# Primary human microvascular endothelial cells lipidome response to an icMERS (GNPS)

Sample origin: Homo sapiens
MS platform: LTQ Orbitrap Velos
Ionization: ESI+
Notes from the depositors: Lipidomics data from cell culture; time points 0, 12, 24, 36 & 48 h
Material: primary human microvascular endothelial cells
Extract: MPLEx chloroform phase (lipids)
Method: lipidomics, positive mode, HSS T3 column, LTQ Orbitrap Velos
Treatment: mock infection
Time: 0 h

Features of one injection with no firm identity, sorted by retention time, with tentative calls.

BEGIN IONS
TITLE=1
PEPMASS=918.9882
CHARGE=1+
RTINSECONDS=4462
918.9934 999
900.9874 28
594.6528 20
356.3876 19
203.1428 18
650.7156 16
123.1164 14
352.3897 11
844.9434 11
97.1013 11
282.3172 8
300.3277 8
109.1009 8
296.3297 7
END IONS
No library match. Formula: undetermined. Small ions: 123.1164 C9H15+, 109.1009 C8H13+, 97.1013 C7H13+.

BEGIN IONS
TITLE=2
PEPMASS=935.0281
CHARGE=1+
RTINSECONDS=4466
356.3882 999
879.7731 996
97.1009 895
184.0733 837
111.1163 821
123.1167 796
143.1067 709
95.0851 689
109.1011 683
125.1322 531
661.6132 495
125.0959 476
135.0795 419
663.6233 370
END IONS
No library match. Formula: undetermined. Small ions: 143.1067 C8H15O2+, 125.1322 C9H17+, 125.0959 C8H13O+, 123.1167 C9H15+, 111.1163 C8H15+, 109.1011 C8H13+, 97.1009 C7H13+, 95.0851 C7H11+.

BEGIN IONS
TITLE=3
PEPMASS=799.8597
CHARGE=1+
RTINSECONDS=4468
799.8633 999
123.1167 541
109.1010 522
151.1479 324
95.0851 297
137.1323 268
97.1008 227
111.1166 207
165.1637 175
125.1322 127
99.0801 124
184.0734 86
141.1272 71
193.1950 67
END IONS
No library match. Formula: undetermined. Small ions: 165.1637 C12H21+, 151.1479 C11H19+, 141.1272 C9H17O+, 137.1323 C10H17+, 125.1322 C9H17+, 123.1167 C9H15+, 111.1166 C8H15+, 109.1010 C8H13+, 97.1008 C7H13+, 95.0851 C7H11+.

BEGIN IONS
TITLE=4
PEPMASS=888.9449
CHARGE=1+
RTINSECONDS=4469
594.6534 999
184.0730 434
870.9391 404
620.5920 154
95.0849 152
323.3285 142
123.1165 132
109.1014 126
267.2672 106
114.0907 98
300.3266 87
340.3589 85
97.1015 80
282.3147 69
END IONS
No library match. Formula: undetermined. Small ions: 123.1165 C9H15+, 109.1014 C8H13+, 97.1015 C7H13+, 95.0849 C7H11+.

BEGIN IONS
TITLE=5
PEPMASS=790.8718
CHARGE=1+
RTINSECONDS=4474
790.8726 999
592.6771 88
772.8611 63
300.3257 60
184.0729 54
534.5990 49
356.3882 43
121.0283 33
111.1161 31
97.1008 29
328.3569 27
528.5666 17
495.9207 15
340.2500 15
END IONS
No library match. Formula: undetermined. Losses from the precursor: H2O to 772.8611. Small ions: 111.1161 C8H15+, 97.1008 C7H13+.

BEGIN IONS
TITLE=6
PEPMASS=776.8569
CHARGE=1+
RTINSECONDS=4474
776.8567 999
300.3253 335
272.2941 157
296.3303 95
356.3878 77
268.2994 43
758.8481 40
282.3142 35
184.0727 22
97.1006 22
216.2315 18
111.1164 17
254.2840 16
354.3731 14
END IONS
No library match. Formula: undetermined. Losses from the precursor: H2O to 758.8481. Small ions: 111.1164 C8H15+, 97.1006 C7H13+.

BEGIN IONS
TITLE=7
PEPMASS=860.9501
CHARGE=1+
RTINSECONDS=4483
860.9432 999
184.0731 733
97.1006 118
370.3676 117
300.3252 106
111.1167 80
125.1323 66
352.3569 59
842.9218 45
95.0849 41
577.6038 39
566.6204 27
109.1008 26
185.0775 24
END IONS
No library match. Formula: undetermined. Small ions: 125.1323 C9H17+, 111.1167 C8H15+, 97.1006 C7H13+, 95.0849 C7H11+.

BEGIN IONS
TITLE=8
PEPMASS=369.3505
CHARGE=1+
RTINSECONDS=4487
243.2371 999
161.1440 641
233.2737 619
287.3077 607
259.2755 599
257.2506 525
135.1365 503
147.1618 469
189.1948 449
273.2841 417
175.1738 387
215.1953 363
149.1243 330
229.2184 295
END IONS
Ion formula C27H45+; adduct and structure open. This scan alone may not settle the call. Much of the strong signal is not assigned to this ion.

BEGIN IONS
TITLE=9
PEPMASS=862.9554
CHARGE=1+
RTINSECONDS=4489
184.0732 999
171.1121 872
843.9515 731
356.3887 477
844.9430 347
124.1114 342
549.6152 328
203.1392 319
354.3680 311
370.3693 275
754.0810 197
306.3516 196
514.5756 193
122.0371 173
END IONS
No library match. Formula: undetermined. Losses from the precursor: H2O to 844.9430. Small ions: 124.1114 C8H14N+.

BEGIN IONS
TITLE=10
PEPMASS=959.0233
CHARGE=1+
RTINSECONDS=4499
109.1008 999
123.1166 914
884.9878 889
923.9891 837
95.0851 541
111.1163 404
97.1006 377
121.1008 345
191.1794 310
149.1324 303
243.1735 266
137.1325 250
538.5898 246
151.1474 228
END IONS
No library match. Formula: undetermined. Losses from the precursor: H2O + NH3 to 923.9891. Small ions: 151.1474 C11H19+, 149.1324 C11H17+, 137.1325 C10H17+, 123.1166 C9H15+, 121.1008 C9H13+, 111.1163 C8H15+, 109.1008 C8H13+, 97.1006 C7H13+, 95.0851 C7H11+.

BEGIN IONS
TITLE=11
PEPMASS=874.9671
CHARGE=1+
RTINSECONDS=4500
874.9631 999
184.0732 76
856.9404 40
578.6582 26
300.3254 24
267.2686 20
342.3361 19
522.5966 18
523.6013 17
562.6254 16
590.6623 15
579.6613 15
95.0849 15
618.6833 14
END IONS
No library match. Formula: undetermined. Small ions: 95.0849 C7H11+.

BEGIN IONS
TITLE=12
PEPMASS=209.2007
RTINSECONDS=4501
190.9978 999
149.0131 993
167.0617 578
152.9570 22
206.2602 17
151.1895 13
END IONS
Ion formula C13H25N2+; adduct and structure open. This scan alone may not settle the call. Much of the strong signal is not assigned to this ion.

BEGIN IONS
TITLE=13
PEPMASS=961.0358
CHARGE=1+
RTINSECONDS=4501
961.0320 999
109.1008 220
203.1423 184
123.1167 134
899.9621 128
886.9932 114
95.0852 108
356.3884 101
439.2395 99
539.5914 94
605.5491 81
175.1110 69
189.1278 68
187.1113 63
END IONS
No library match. Formula: undetermined. Small ions: 123.1167 C9H15+, 109.1008 C8H13+, 95.0852 C7H11+.

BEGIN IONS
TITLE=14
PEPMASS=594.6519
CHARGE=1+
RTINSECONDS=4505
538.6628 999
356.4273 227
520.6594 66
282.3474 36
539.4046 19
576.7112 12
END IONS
Likely inorganic or metal-containing ion. Confidence 0.80.

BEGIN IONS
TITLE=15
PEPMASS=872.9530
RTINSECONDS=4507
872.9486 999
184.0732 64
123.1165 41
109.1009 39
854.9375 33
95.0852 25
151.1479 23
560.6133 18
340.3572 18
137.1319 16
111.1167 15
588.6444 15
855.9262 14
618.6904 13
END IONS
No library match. Formula: undetermined. Losses from the precursor: NH3 to 855.9262. Small ions: 151.1479 C11H19+, 137.1319 C10H17+, 123.1165 C9H15+, 111.1167 C8H15+, 109.1009 C8H13+, 95.0852 C7H11+.

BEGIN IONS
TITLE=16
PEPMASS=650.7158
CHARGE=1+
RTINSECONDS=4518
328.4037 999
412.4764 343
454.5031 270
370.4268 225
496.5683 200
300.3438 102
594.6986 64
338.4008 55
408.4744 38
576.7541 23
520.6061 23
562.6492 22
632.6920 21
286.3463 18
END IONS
Tentative composition C44H92NO+. This scan alone may not settle the call. Much of the strong signal is not assigned to this ion.

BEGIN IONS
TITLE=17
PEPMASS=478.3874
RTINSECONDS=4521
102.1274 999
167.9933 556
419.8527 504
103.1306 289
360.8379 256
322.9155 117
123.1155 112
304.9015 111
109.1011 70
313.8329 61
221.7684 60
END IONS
Tentative composition C29H52NO4+. This scan alone may not settle the call.

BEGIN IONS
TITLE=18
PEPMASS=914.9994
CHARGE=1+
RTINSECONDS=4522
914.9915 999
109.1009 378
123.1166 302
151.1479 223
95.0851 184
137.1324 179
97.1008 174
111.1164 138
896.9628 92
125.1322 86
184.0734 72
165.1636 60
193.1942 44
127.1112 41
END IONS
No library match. Formula: undetermined. Small ions: 165.1636 C12H21+, 151.1479 C11H19+, 137.1324 C10H17+, 125.1322 C9H17+, 123.1166 C9H15+, 111.1164 C8H15+, 109.1009 C8H13+, 97.1008 C7H13+, 95.0851 C7H11+.

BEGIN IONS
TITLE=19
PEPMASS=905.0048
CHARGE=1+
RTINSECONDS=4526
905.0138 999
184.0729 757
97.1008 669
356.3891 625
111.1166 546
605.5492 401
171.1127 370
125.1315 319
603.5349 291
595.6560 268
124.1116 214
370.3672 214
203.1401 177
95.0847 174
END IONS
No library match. Formula: undetermined. Small ions: 125.1315 C9H17+, 124.1116 C8H14N+, 111.1166 C8H15+, 97.1008 C7H13+, 95.0847 C7H11+.

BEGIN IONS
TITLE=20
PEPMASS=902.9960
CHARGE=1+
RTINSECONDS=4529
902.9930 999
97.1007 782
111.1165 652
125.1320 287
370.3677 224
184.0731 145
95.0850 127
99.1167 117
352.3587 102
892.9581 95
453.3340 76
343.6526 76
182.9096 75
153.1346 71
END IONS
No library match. Formula: undetermined. Small ions: 125.1320 C9H17+, 111.1165 C8H15+, 99.1167 C7H15+, 97.1007 C7H13+, 95.0850 C7H11+.

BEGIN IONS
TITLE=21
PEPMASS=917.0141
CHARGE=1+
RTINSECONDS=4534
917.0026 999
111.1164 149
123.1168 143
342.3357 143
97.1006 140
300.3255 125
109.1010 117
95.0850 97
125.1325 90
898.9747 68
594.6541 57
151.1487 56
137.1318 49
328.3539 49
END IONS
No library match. Formula: undetermined. Small ions: 151.1487 C11H19+, 137.1318 C10H17+, 125.1325 C9H17+, 123.1168 C9H15+, 111.1164 C8H15+, 109.1010 C8H13+, 97.1006 C7H13+, 95.0850 C7H11+.

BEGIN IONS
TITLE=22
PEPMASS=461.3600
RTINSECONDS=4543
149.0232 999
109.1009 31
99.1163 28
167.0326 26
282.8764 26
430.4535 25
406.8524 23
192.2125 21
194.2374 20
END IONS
Tentatively 1-O-decyl 2-O-(9-methyldecyl) benzene-1,2-dicarboxylate, CCCCCCCCCCOC(=O)c1ccccc1C(=O)OCCCCCCCCC(C)C or a related isomer (C29H48O4, [M+H]+). Confidence 0.52.
Structure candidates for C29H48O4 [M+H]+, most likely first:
- 1-O-decyl 2-O-undecyl benzene-1,2-dicarboxylate, CCCCCCCCCCCOC(=O)c1ccccc1C(=O)OCCCCCCCCCC: 0.25
- CCCCCCCCCCCCCCOC(=O)c1ccccc1C(=O)OC(C(C)C)C(C)C: 0.04
- 2-O-heptan-2-yl 1-O-tetradecyl benzene-1,2-dicarboxylate, CCCCCCCCCCCCCCOC(=O)c1ccccc1C(=O)OC(C)CCCCC: 0.03
- 1-O-decyl 2-O-(9-methyldecyl) benzene-1,2-dicarboxylate, CCCCCCCCCCOC(=O)c1ccccc1C(=O)OCCCCCCCCC(C)C: 0.03
- none of these: 0.65
Peak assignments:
- 149.0232 = C8H5O3+

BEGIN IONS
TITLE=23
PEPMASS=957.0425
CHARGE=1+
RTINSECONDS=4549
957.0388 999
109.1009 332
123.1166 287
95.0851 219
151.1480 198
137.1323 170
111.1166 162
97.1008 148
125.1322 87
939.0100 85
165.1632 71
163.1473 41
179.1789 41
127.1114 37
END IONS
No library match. Formula: undetermined. Small ions: 165.1632 C12H21+, 163.1473 C12H19+, 151.1480 C11H19+, 137.1323 C10H17+, 125.1322 C9H17+, 123.1166 C9H15+, 111.1166 C8H15+, 109.1009 C8H13+, 97.1008 C7H13+, 95.0851 C7H11+.

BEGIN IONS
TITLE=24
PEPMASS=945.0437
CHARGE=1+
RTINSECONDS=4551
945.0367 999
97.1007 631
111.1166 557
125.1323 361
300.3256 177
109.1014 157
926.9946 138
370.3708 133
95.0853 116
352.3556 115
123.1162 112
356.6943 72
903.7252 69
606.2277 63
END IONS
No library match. Formula: undetermined. Small ions: 125.1323 C9H17+, 123.1162 C9H15+, 111.1166 C8H15+, 109.1014 C8H13+, 97.1007 C7H13+, 95.0853 C7H11+.

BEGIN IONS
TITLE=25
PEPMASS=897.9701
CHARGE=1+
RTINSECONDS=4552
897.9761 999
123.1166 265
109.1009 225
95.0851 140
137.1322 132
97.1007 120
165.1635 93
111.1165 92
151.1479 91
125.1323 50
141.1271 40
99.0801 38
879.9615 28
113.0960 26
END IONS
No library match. Formula: undetermined. Losses from the precursor: H2O to 879.9615. Small ions: 165.1635 C12H21+, 151.1479 C11H19+, 137.1322 C10H17+, 125.1323 C9H17+, 123.1166 C9H15+, 113.0960 C7H13O+, 111.1165 C8H15+, 109.1009 C8H13+, 97.1007 C7H13+, 95.0851 C7H11+.

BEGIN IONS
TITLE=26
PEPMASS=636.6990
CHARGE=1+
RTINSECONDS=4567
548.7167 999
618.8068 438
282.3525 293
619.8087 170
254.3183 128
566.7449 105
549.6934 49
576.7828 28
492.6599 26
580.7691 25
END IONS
Ion formula C43H90NO+; adduct and structure open. This scan alone may not settle the call.

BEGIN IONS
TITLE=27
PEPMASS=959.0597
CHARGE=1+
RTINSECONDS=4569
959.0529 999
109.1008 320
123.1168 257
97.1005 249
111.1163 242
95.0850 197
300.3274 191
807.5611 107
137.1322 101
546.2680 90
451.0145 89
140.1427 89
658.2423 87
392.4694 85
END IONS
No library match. Formula: undetermined. Small ions: 140.1427 C9H18N+, 137.1322 C10H17+, 123.1168 C9H15+, 111.1163 C8H15+, 109.1008 C8H13+, 97.1005 C7H13+, 95.0850 C7H11+.

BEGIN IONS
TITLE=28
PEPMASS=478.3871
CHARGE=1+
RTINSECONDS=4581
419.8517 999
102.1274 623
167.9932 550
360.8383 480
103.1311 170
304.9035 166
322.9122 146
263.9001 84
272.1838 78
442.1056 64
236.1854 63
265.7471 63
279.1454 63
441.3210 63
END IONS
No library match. Formula: undetermined. Small ions: 102.1274 C6H16N+.

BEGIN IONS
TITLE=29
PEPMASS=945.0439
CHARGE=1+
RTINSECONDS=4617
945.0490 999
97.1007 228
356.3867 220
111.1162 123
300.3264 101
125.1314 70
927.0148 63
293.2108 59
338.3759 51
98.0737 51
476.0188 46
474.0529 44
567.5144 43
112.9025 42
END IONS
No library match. Formula: undetermined. Small ions: 125.1314 C9H17+, 111.1162 C8H15+, 97.1007 C7H13+.
